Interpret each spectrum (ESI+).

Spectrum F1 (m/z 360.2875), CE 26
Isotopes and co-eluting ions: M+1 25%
107.0475(83) = C7H7O+, 109.0642(999) = C7H9O+, 110.0662(106), 133.0960(134), 137.1318(329) = C10H17+, 173.1312(155) = C13H17+ (C10H21NO2 lost), 197.1324(220), 213.1613(166) = C16H21+ (C7H17NO2 lost), 227.1661(86), 232.1243(77), 258.0879(102), 260.1428(103), 265.1880(134), 271.1999(95), 273.2166(290), 279.2066(72), 285.1459(103), 303.1872(154), 315.2289(624) = C21H31O2+ (C2H7N lost), 316.2201(205), 318.2383(83), 345.2358(123)
Interpretation: Best ion formula, uncertain: C23H38NO2+. Estimated probability 0.83. Elutes at 7.0 min.

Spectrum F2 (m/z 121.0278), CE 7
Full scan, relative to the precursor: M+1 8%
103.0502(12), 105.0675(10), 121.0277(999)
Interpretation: Ion formula C7H5O2+; adduct and structure open. Possibly formed in the source. Elutes at 7.1 min.

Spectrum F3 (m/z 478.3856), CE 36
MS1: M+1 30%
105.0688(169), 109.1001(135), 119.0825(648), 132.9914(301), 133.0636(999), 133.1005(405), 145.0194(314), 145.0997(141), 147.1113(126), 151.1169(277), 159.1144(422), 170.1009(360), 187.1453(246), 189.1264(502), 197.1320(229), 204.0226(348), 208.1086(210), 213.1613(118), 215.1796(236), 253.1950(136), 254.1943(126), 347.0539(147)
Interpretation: Best ion formula, uncertain: C29H52NO4+. Elutes at 7.2 min.

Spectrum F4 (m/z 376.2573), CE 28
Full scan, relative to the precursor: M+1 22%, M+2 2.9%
107.0838(119), 109.0632(74) = C7H9O+, 109.0996(47) = C8H13+, 123.0788(38) = C8H11O+, 123.1140(55), 126.0722(38), 135.1156(244) = C10H15+, 157.0961(37) = C7H13N2O2+, 159.1152(36) = C12H15+, 208.1423(63) = C11H18N3O+ (C10H16O2 lost), 209.1269(376) = C11H17N2O2+ (C10H17NO lost), 218.1278(37) = C12H16N3O+ (C9H18O2 lost), 219.1108(72) = C12H15N2O2+ (C9H19NO lost), 229.1898(38) = C12H25N2O2+ (C9H9NO lost), 255.2086(68) = C19H27+ (C2H7N3O3 lost), 275.1733(130) = C16H23N2O2+ (C5H11NO lost), 292.1995(528) = C16H26N3O2+ (C5H8O lost), 293.1848(218) = C16H25N2O3+ (C5H9N lost), 293.2027(122), 302.1842(452) = C17H24N3O2+ (C4H10O lost), 303.1855(121), 376.2562(999) = C21H34N3O3+ precursor
Interpretation: Likely formula C21H33N3O3 ([M+H]+, ion C21H34N3O3+). Estimated probability 0.75. Elutes at 7.1 min.
Possible structures for C21H33N3O3 [M+H]+ (probability): CC(C)(C)C(=O)Nc1cc(NC(=O)C(C)(C)C)cc(NC(=O)C(C)(C)C)c1 0.44; 16-[(aminocarbonyl)hydrazono]stachan-18-oic acid, CC12CCC3C(CCC4C(C)(C(=O)O)CCCC34C)(CC1=NNC(N)=O)C2 0.03; not listed 0.53

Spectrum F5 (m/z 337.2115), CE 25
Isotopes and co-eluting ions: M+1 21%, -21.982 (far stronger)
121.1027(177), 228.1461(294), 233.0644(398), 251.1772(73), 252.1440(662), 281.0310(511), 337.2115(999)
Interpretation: Ion formula C21H30NaO2+; adduct and structure open. This ion alone may not settle the call. Much of the strong signal is not assigned to this ion. Elutes at 7.1 min.

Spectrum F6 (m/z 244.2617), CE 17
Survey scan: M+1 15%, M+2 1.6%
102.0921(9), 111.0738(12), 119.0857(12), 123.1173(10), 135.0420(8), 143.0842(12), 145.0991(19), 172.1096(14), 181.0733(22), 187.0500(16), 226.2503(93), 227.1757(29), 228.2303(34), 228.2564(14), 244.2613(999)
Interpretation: Best ion formula, uncertain: C15H34NO+. Elutes at 7.0 min.

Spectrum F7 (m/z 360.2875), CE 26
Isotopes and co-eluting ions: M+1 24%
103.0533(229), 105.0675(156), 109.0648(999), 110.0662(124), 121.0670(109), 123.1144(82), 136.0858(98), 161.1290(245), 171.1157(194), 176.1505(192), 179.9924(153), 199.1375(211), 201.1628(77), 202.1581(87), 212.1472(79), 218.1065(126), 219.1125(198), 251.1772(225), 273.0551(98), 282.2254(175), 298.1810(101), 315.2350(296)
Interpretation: Best ion formula, uncertain: C23H38NO2+. Elutes at 7.3 min.

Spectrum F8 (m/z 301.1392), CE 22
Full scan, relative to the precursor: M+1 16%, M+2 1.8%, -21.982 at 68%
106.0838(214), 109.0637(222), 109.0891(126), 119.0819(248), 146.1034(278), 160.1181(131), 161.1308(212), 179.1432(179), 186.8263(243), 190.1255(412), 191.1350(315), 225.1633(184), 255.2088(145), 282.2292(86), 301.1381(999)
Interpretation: Best ion formula, uncertain: C16H22NaO4+. A better scan would help confirm this. Elutes at 7.1 min.

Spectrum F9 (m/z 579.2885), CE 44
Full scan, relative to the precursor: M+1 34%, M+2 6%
123.0824(224), 153.0210(97), 163.0748(167) = C10H11O2+, 172.0386(357), 204.9736(131), 285.1743(259), 301.1374(999) = C16H22NaO4+, 325.0825(81), 397.1927(85), 439.2356(237), 494.7138(42), 577.3810(93)
Interpretation: Best ion formula, uncertain: C32H44NaO8+. A better scan would help confirm this. Estimated probability 0.89. Elutes at 7.3 min.

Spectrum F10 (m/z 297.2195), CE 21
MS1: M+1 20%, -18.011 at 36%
105.0707(142), 107.0848(349) = C8H11+ (C13H18O lost), 109.1002(104) = C8H13+ (C13H16O lost), 121.1020(144), 123.1167(110) = C9H15+ (C12H14O lost), 131.0866(138), 133.0995(152) = C10H13+ (C11H16O lost), 145.0999(191) = C11H13+ (C10H16O lost), 147.1133(100), 159.1154(247) = C12H15+ (C9H14O lost), 161.1301(124), 169.0994(106) = C13H13+ (C8H16O lost), 173.1322(226) = C13H17+ (C8H12O lost), 185.1303(219) = C14H17+ (C7H12O lost), 195.1133(103), 199.1090(118), 209.1317(106) = C16H17+ (C5H12O lost), 223.1453(102), 239.1775(240) = C18H23+ (C3H6O lost), 253.1938(104) = C19H25+ (C2H4O lost), 279.2072(105), 297.2191(999) = C21H29O+ precursor
Interpretation: Ion formula C21H29O+; adduct and structure open. A better scan would help confirm this. Estimated probability 0.97. Elutes at 7.3 min.
Possible structures (probability): progesterone, CC(=O)C1CCC2C3CCC4=CC(=O)CCC4(C)C3CCC12C as [M+H-H2O]+ 0.09; CC(=O)C1CCC2C3=CC=C4C=CCCC4(C)C3CCC12C as [M+H]+ 0.04; not listed 0.87

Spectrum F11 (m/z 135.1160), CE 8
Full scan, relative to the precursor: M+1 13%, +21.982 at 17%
103.0520(48), 105.0679(94), 106.0676(14), 107.0850(186) = C8H11+ (C2H4 lost), 115.0566(38), 116.9933(20), 117.0687(24), 119.0843(90) = C9H11+ (CH4 lost), 120.0927(15), 133.0984(25), 135.1154(999) = C10H15+ precursor
Interpretation: Likely formula C10H16O ([M+H-H2O]+, ion C10H15+). A better scan would help confirm this. Estimated probability 0.76. Elutes at 7.1 min.
Possible structures for C10H16O [M+H-H2O]+ (probability): Carveol, C=C(C)C1CC=C(C)C(O)C1 0.15; 1,6,6-trimethyl-2-methylidenecyclohex-3-en-1-ol, C=C1C=CCC(C)(C)C1(C)O 0.06; not listed 0.79

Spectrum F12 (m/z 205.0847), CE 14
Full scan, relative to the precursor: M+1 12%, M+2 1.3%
105.0695(36), 121.0285(46) = C7H5O2+ (C5H8O lost), 148.9420(69), 149.0216(999) = C8H5O3+ (C4H8 lost), 150.0241(83), 191.0797(29)
Interpretation: Ion formula C12H13O3+; adduct and structure open. A better scan would help confirm this. Estimated probability 0.93. Elutes at 7.0 min.

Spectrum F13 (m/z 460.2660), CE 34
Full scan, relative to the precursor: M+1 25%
107.0845(153) = C8H11+, 108.0917(26), 113.0503(22), 119.0845(999) = C9H11+, 120.0899(42), 124.0816(39), 127.0047(31), 133.0634(65) = C9H9O+, 135.0800(259) = C9H11O+, 161.1305(25), 305.2253(30), 353.1689(21), 399.1805(90), 400.1880(49), 401.1873(22)
Interpretation: Best ion formula, uncertain: C26H38NO6+. A better scan would help confirm this. Estimated probability 0.70. Elutes at 7.0 min.

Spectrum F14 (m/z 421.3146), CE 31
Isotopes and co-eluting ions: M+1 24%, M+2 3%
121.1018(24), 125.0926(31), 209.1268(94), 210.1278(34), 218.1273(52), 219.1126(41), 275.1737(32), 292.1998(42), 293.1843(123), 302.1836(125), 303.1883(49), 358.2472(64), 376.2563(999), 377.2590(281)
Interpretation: Mass differences fit C2H7N to 376.2563. Formula candidates: C23H41N4O3+ (57% of fragment height). Elutes at 7.1 min.

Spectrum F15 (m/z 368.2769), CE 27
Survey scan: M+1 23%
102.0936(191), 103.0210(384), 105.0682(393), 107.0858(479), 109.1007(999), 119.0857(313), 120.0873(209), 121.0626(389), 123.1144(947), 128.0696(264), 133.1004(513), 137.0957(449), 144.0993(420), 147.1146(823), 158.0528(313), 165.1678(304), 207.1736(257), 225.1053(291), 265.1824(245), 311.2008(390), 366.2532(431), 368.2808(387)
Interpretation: Best ion formula, uncertain: C21H38NO4+. A better scan would help confirm this. Much of the strong signal is not assigned to this ion. Elutes at 7.1 min.

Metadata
Organism or sample type: Homo sapiens
Mass spectrometer: Agilent 6550 QTOF
Method: RPLC positive mode
Material: follicular fluid
Sample: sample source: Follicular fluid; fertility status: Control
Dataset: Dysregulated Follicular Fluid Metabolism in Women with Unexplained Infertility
